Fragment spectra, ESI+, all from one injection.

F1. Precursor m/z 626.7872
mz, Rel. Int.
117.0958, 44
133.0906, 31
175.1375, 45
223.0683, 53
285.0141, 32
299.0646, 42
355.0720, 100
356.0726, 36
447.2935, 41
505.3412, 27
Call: Likely siloxane background ion. (p = 0.95). tR 9.1 min.

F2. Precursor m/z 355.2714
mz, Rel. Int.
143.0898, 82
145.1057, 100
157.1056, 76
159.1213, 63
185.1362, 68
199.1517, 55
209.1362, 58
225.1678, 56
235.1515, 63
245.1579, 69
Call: Ranked ion formulas (unconfirmed): C21H39O2S+ (90% of fragment height). tR 5.1 min.

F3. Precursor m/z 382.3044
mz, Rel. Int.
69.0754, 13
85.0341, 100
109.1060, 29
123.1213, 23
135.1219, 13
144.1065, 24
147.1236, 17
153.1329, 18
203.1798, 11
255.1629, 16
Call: Small ions: 147.1236 C5H15N4O+. tR 5.8 min.

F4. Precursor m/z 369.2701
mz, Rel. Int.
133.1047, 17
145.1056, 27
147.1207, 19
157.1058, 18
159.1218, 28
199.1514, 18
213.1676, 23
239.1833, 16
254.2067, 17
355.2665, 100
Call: Ranked ion formulas (unconfirmed): C19H37N4OS+ (96% of fragment height). tR 5.6 min.

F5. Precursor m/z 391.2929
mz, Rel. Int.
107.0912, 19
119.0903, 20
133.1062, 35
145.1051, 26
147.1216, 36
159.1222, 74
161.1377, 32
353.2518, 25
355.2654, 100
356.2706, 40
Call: Unknown. tR 5.8 min.

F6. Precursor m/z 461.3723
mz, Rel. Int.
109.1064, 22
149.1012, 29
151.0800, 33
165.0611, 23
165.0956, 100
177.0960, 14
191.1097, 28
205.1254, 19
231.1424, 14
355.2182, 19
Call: Not annotated. tR 6.9 min.

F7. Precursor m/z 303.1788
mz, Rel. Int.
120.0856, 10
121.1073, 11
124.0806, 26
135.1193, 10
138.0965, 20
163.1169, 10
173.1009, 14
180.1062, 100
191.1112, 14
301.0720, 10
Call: Best ion formula, uncertain: C11H23N6O4+. The call may need more than this one scan. Much of the strong signal is not assigned to this ion. tR 3.8 min.

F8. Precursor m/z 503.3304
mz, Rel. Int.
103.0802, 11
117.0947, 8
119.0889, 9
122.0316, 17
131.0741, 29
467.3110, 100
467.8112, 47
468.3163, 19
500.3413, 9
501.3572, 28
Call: Neutral losses: 2 H2O to 467.3110. tR 7.4 min.

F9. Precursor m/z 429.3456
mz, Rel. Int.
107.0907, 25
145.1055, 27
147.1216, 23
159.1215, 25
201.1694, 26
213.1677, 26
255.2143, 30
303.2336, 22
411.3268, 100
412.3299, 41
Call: No confident match or formula. tR 6.4 min.

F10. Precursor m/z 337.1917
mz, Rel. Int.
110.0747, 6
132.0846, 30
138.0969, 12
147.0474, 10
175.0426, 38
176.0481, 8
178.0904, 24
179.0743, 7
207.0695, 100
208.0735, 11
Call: Best ion formula, uncertain: C21H25N2O2+. A better scan would help confirm this. (p = 0.76). tR 3.4 min.

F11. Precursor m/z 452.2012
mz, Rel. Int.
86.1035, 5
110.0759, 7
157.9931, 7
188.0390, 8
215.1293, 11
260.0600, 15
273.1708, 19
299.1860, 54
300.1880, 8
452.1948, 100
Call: Ranked ion formulas (unconfirmed): C25H30N3O3S+ (79% of fragment height). tR 3.6 min.

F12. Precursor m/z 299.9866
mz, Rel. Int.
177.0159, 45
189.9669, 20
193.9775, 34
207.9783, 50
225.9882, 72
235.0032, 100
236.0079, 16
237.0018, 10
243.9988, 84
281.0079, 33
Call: Likely metal adduct ion. (p = 0.70). tR 4.0 min.

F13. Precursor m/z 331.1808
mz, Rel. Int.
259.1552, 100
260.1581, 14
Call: Ranked ion formulas (unconfirmed): C14H27N4O3S+ (76% of fragment height). tR 3.9 min.

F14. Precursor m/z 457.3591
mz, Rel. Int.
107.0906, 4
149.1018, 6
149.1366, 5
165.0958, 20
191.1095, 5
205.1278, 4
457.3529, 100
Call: Best ion formula, uncertain: C26H49O6+. A better scan would help confirm this. tR 8.1 min.

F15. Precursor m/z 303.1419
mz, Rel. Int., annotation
107.0541, 25, C4H11OS+
124.0824, 17, 
133.0687, 18, C6H13OS+
135.1207, 14, 
138.0986, 14, 
146.0648, 100, C6H12NOS+
180.1053, 58, C7H18NO2S+
229.1378, 19, C11H21N2OS+ loss of C2H2O3
255.1135, 19, 
257.1317, 46, C12H21N2O2S+ loss of CH2O2
Call: Best ion formula, uncertain: C13H23N2O4S+. A better scan would help confirm this. (p = 0.50). tR 4.3 min.

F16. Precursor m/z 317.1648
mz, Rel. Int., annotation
107.0530, 6, 
110.0759, 6, 
120.0858, 8, 
130.0535, 6, 
132.0837, 5, 
133.1054, 7, 
138.0950, 6, 
162.0600, 6, 
245.1398, 100, C13H17N4O+ loss of C3H4O2
246.1427, 7, 
Call: Best ion formula, uncertain: C16H21N4O3+. This ion alone may not settle the call. (p = 0.53). tR 3.6 min.

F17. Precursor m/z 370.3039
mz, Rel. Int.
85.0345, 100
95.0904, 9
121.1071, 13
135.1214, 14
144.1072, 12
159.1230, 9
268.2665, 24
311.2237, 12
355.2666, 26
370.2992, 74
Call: No confident match or formula. tR 6.1 min.

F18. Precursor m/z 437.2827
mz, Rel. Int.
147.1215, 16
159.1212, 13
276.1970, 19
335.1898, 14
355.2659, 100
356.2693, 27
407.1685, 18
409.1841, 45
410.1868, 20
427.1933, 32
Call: Best ion formula, uncertain: C27H42KO2+. This ion alone may not settle the call. Much of the strong signal is not assigned to this ion. tR 5.5 min.

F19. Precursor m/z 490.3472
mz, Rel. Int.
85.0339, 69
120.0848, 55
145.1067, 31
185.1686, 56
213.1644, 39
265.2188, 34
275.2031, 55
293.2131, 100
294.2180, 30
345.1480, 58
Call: Unassigned. tR 4.4 min.

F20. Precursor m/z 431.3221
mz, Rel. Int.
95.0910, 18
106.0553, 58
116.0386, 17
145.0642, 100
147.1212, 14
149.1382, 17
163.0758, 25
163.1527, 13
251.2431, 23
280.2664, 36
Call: No annotation. tR 6.7 min.

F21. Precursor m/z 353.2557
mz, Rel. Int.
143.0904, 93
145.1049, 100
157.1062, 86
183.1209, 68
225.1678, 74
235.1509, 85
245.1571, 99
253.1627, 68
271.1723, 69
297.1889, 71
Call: Ranked ion formulas (unconfirmed): C21H37O2S+ (96% of fragment height). tR 5.2 min.

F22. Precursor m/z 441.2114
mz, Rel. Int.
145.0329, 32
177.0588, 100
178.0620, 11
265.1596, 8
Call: Ranked ion formulas (unconfirmed): C26H33O4S+ (91% of fragment height). tR 4.4 min.

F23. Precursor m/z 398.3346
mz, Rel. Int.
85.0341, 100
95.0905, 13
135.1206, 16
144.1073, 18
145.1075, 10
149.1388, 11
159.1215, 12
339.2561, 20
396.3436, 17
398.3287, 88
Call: Not annotated. tR 6.6 min.

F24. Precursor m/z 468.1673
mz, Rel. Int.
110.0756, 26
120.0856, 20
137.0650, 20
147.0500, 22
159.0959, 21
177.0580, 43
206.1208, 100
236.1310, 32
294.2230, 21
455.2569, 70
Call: No annotation. tR 3.6 min.

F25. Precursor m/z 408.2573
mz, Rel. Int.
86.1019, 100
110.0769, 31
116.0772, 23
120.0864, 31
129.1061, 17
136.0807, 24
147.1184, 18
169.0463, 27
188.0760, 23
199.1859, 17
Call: Small ions: 147.1184 C11H15+. tR 3.4 min.

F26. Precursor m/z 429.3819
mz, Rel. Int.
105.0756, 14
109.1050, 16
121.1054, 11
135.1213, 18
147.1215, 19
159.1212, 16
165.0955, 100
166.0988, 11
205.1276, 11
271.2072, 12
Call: Unassigned. tR 6.3 min.

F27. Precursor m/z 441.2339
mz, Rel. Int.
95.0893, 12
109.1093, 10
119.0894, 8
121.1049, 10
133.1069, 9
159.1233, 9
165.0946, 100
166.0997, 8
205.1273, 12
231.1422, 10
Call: Ranked ion formulas (unconfirmed): C23H37O6S+ (68% of fragment height). tR 7.1 min.

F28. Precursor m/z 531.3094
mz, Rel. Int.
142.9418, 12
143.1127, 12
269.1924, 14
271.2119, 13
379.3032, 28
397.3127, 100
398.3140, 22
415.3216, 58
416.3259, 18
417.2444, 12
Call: Best ion formula, uncertain: C27H48O8P+. A better scan would help confirm this. tR 4.8 min.

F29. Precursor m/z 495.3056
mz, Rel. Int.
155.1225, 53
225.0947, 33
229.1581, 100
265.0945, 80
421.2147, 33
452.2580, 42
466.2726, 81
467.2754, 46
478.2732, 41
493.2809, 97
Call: Neutral losses: C2H4 to 467.2754. tR 3.5 min.

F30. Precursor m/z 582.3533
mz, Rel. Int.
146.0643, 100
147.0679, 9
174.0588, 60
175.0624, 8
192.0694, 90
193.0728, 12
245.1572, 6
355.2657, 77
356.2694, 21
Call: Best ion formula, uncertain: C30H50N3O6S+. What was isolated is the M+2 isotope of that ion. (p = 0.50). tR 6.3 min.

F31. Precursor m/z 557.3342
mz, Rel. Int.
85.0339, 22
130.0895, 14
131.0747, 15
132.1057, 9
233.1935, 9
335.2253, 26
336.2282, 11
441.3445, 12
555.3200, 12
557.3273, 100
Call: Unassigned. tR 5.8 min.

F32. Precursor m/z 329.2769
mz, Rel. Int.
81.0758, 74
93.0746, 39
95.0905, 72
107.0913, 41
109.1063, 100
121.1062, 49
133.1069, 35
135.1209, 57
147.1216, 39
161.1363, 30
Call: No confident match or formula. tR 6.6 min.

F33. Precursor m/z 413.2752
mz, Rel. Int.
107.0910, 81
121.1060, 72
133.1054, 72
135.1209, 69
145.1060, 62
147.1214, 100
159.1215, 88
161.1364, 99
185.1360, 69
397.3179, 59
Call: Ranked ion formulas (unconfirmed): C23H41O4S+ (65% of fragment height). tR 5.9 min.

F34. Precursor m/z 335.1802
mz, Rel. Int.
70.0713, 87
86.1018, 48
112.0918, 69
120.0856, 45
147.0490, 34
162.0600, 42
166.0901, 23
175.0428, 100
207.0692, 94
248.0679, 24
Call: No annotation. tR 3.5 min.

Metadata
Source: Mus musculus
Mass spectrometer: impact
Study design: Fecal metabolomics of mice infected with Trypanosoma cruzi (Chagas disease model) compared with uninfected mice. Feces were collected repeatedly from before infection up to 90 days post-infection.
Method: LC-MS C18 positive ESI, maXis Impact
Material: feces
Latitude and longitude as deposited: 32.84 N, 117.26 W
Infection phase: post
Extract: 50% methanol
Health: healthy
Time: day 14 post-infection
Treatment: uninfected control
